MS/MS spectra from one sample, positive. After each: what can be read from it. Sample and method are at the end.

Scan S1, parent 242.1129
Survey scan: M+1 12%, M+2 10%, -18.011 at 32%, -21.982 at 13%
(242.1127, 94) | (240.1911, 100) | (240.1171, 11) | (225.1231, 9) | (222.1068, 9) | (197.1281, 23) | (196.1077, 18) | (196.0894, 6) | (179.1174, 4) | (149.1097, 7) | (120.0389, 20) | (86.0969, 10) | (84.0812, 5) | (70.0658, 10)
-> Ion formula probably C10H16N3O4+. This ion alone may not settle the call. It comes off at 4.6 min. Energy setting: 30.

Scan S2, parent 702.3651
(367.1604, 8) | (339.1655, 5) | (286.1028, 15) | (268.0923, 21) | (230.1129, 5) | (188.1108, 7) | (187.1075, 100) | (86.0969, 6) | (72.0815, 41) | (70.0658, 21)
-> Fragments with one fitting formula: 86.0969 C5H12N+, 72.0815 C4H10N+, 70.0658 C4H8N+. Often a marker: 70.0658 (proline immonium); isomers are possible. It comes off at 4.6 min. Energy setting: 30.

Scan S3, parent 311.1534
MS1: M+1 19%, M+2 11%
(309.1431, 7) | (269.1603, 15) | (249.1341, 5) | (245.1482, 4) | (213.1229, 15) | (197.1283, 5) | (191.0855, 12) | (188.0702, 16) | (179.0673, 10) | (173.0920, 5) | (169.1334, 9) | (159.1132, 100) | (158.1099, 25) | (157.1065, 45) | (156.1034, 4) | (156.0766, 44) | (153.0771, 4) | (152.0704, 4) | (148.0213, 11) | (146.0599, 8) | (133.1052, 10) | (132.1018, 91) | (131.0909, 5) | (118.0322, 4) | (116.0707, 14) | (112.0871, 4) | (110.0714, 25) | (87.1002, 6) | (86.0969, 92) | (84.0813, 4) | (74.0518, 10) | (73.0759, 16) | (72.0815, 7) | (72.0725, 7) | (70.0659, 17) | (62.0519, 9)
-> Ranked ion formulas (unconfirmed): C14H23N4O2S+ (67% of fragment height). Fragments with one fitting formula: 169.1334 C9H17N2O+, 159.1132 C7H15N2O2+, 156.0766 C6H10N3O2+, 132.1018 C6H14NO2+, 116.0707 C5H10NO2+, 110.0714 C5H8N3+, 86.0969 C5H12N+, 73.0759 C3H9N2+. Often a marker: 110.0714 (histidine immonium), 86.0969 (leucine or isoleucine immonium); isomers are possible. It comes off at 4.6 min. Energy setting: 30.

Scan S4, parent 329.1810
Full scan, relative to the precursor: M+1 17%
(214.1181, 7) [C9H16N3O3+] | (187.1269, 8) | (186.1234, 100) [C8H16N3O2+] | (169.0969, 18) [C8H13N2O2+] | (166.0721, 5) | (141.1020, 11) [C7H13N2O+] | (127.0865, 6) [C6H11N2O+] | (116.0707, 35) [C5H10NO2+] | (72.0815, 23) [C4H10N+] | (70.0658, 5) [C4H8N+]
-> Tentatively Asn-Val-Pro, CC(C)C(NC(=O)C(N)CC(N)=O)C(=O)N1CCCC1C(=O)O or a related isomer (C14H24N4O5, [M+H]+). Class: Carboxylic acids and derivatives. It comes off at 4.6 min. Energy setting: 30.
Possible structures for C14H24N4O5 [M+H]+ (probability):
Asn-Val-Pro, CC(C)C(NC(=O)C(N)CC(N)=O)C(=O)N1CCCC1C(=O)O: 60%
not listed: 40%

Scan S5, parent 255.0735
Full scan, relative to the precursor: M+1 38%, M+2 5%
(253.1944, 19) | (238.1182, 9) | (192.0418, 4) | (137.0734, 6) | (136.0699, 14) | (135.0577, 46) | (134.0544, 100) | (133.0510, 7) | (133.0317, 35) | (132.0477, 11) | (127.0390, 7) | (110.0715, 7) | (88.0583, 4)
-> Fragments with one fitting formula: 133.0510 C6H5N4+, 127.0390 C6H7O3+, 110.0715 C5H8N3+. It comes off at 4.6 min. Energy setting: 30.

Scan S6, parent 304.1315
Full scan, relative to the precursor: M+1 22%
(304.1317, 5) [C12H22N3O4S+ (precursor)] | (287.1805, 7) | (269.1700, 6) | (241.1000, 33) [C11H17N2O2S+] | (240.1718, 8) [C12H22N3O2+] | (216.0883, 9) | (215.0845, 100) [C9H15N2O2S+] | (213.1053, 7) [C10H17N2OS+] | (201.1229, 6) [C9H17N2O3+] | (183.1125, 21) [C9H15N2O2+] | (181.1050, 4) | (180.1016, 37) [C10H14NO2+] | (166.0721, 12) | (155.1177, 11) [C8H15N2O+] | (151.0865, 7) [C8H11N2O+] | (147.0762, 4) [C5H11N2O3+] | (130.0650, 9) [C9H8N+] | (124.0757, 7) [C7H10NO+] | (122.0271, 12) [C3H8NO2S+] | (86.0969, 9) [C5H12N+] | (70.0658, 7) [C4H8N+]
-> C12H22N3O4S+; most likely C12H21N3O4S as [M+H]+. No structure assigned. Class: Carboxylic acids and derivatives. It comes off at 4.6 min. Energy setting: 30.
Possible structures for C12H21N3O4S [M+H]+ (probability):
CC(C)CC1NC(=O)C(CSCC(N)C(=O)O)NC1=O (in silico): 11%
not listed: 89%

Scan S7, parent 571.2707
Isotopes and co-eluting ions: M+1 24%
(339.1654, 5) | (286.1028, 19) [C11H16N3O6+] | (269.0959, 4) | (268.0922, 35) [C11H14N3O5+] | (258.1080, 8) [C10H16N3O5+] | (230.1132, 4) [C9H16N3O4+] | (213.1230, 5) [C10H17N2O3+] | (188.1109, 8) | (187.1074, 100) [C8H15N2O3+] | (74.0607, 5) [C3H8NO+] | (72.0815, 64) [C4H10N+] | (70.0658, 40) [C4H8N+]
-> Ion formula probably C24H39N6O10+. It comes off at 4.6 min. Energy setting: 30.

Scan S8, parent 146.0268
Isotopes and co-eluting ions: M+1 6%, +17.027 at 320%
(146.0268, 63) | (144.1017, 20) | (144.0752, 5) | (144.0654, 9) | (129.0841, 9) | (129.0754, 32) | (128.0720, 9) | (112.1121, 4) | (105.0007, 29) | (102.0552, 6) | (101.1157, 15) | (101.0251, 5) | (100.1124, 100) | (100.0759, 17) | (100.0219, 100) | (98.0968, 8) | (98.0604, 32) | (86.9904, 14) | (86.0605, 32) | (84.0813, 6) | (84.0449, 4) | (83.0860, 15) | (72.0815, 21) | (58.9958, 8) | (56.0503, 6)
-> C5H8NO2S+; most likely C5H7NO2S as [M+H]+. No structure assigned. It comes off at 4.6 min. Energy setting: 30.

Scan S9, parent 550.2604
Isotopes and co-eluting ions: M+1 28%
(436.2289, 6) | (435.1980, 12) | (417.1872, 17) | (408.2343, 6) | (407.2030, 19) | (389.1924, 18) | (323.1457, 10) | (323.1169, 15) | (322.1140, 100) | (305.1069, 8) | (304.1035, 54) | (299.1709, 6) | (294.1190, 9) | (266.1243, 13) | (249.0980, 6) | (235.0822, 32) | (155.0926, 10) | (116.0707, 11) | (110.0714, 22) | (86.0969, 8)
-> Fragments with one fitting formula: 155.0926 C6H11N4O+, 116.0707 C5H10NO2+, 110.0714 C5H8N3+, 86.0969 C5H12N+. Often a marker: 110.0714 (histidine immonium); isomers are possible. It comes off at 4.6 min. Energy setting: 30.

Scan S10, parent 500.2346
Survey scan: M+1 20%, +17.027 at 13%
(367.1608, 5) [C16H23N4O6+] | (339.1657, 11) | (286.1028, 21) [C11H16N3O6+] | (269.0963, 4) | (268.0923, 46) [C11H14N3O5+] | (258.1082, 8) [C10H16N3O5+] | (240.0978, 6) [C10H14N3O4+] | (215.1387, 7) [C10H19N2O3+] | (132.1018, 6) [C6H14NO2+] | (116.0707, 37) [C5H10NO2+] | (86.0969, 8) [C5H12N+] | (74.0607, 9) [C3H8NO+] | (72.0815, 100) [C4H10N+] | (70.0658, 12) [C4H8N+]
-> Ion formula probably C21H34N5O9+. It comes off at 4.6 min. Energy setting: 30.

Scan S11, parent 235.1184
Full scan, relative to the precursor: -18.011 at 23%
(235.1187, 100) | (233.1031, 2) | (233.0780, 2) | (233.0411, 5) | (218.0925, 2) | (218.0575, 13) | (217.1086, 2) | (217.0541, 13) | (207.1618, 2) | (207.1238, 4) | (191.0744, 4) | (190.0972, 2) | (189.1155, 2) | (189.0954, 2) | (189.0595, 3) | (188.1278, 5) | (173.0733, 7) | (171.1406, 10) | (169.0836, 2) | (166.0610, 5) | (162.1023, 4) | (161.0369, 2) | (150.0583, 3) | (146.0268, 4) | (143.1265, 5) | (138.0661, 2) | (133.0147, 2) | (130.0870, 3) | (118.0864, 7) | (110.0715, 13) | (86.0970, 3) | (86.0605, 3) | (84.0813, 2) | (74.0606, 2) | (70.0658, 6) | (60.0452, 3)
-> Ion formula probably C11H15N4O2+. It comes off at 4.6 min. Energy setting: 30.

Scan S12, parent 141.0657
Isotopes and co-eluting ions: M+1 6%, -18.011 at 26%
(141.0656, 35) [C6H9N2O2+ (precursor)] | (139.0716, 35) | (124.0586, 7) | (123.0553, 100) [C6H7N2O+] | (95.0607, 7) [C5H7N2+] | (81.0452, 14) [C4H5N2+]
-> C6H9N2O2+; most likely C6H8N2O2 as [M+H]+. No structure assigned. It comes off at 4.7 min. Energy setting: 30.
Possible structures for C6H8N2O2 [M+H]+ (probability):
imidazole propionate, O=C(O)CCc1c[nH]cn1: 37%
3-(1H-imidazol-5-yl)prop-2-ene-1,1-diol, OC(O)C=Cc1cnc[nH]1: 5%
not listed: 58%

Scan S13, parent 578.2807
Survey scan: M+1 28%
(436.2259, 5) | (435.2229, 22) [C21H31N4O6+] | (418.1948, 7) | (417.2123, 6) | (350.1340, 12) [C16H20N3O6+] | (347.1595, 12) [C18H23N2O5+] | (322.1389, 6) [C15H20N3O5+] | (305.1127, 12) [C15H17N2O5+] | (301.1581, 5) | (300.1548, 34) [C13H22N3O5+] | (279.1334, 28) [C14H19N2O4+] | (272.1599, 11) [C12H22N3O4+] | (254.1495, 7) [C12H20N3O3+] | (249.1594, 12) [C14H21N2O2+] | (230.1214, 7) | (229.1179, 57) [C10H17N2O4+] | (207.1125, 11) [C11H15N2O2+] | (204.1380, 8) [C13H18NO+] | (201.1229, 4) [C9H17N2O3+] | (187.0712, 7) [C7H11N2O4+] | (183.1125, 5) [C9H15N2O2+] | (159.0762, 8) [C6H11N2O3+] | (137.0789, 8) | (136.0756, 100) [C8H10NO+] | (131.1178, 4) [C6H15N2O+] | (116.0707, 54) [C5H10NO2+] | (86.0969, 48) [C5H12N+] | (70.0658, 6) [C4H8N+]
-> Tentatively CC(C)CC(NC(=O)C(CC(=O)O)NC(=O)C(N)Cc1ccc(O)cc1)C(=O)NC(C)C(=O)N1CCCC1C(=O)O or a related isomer (C27H39N5O9, [M+H]+). Class: Polypeptides. It comes off at 4.7 min. Energy setting: 30.

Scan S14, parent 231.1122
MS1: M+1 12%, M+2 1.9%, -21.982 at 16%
(231.1126, 5) [C13H15N2O2+ (precursor)] | (229.1462, 4) | (229.0968, 100) | (229.0644, 8) | (214.0858, 14) [C13H12NO2+] | (212.0372, 6) | (211.1373, 4) | (188.0703, 19) [C11H10NO2+] | (184.0948, 14) | (183.0914, 54) [C12H11N2+] | (168.0805, 5) [C12H10N+] | (159.0995, 5) | (158.0962, 43) [C11H12N+] | (146.0598, 4) [C9H8NO+] | (130.0651, 8) [C9H8N+] | (93.0654, 15) [C2H9N2O2+]
-> The ion is C13H15N2O2+. Class: Harmala alkaloids. It comes off at 4.7 min. Energy setting: 30.

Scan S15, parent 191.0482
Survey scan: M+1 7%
(191.0482, 8) [C6H11N2O3S+ (precursor)] | (148.0967, 7) | (147.0303, 6) | (146.0269, 100) [C5H8NO2S+] | (145.0424, 5) [C5H9N2OS+] | (144.1018, 6) | (143.1178, 5) | (132.1019, 4) | (130.0958, 8) | (116.0707, 4) [C5H10NO2+] | (100.0219, 9) [C4H6NS+] | (86.0969, 7) | (85.0653, 10) [C5H9O+]
-> C6H11N2O3S+; most likely C6H10N2O3S as [M+H]+. No structure assigned. It comes off at 4.7 min. Energy setting: 30.

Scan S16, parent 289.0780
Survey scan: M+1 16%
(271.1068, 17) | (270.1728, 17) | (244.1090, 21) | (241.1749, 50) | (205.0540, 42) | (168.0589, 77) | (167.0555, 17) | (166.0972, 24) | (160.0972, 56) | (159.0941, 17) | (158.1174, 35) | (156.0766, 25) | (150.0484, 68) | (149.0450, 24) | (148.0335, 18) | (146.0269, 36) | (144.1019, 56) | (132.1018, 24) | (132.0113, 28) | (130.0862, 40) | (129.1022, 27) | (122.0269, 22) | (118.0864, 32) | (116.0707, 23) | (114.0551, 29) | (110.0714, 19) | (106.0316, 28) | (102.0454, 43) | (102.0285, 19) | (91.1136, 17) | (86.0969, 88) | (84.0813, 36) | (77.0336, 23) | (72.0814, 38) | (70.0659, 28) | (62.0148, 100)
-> Fragments with one fitting formula: 156.0766 C6H10N3O2+, 132.1018 C6H14NO2+, 130.0862 C6H12NO2+, 129.1022 C6H13N2O+, 118.0864 C5H12NO2+, 116.0707 C5H10NO2+, 114.0551 C5H8NO2+, 86.0969 C5H12N+, 84.0813 C5H10N+, 72.0814 C4H10N+. Often a marker: 86.0969 (leucine or isoleucine immonium), 84.0813 (lysine or pipecolate immonium); isomers are possible. It comes off at 4.7 min. Energy setting: 30.

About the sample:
Organism: Mus musculus gut microbiota
Acquired on: Thermo Q Exactive Orbitrap
Study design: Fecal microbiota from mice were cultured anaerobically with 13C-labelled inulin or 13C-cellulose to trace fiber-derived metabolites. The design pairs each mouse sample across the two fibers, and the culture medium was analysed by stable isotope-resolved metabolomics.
Sample: material: culture medium of fecal microbiota; method: HILIC positive mode; dose: 4 g/L; time: 24 h; treatment: 13C-inulin
Project: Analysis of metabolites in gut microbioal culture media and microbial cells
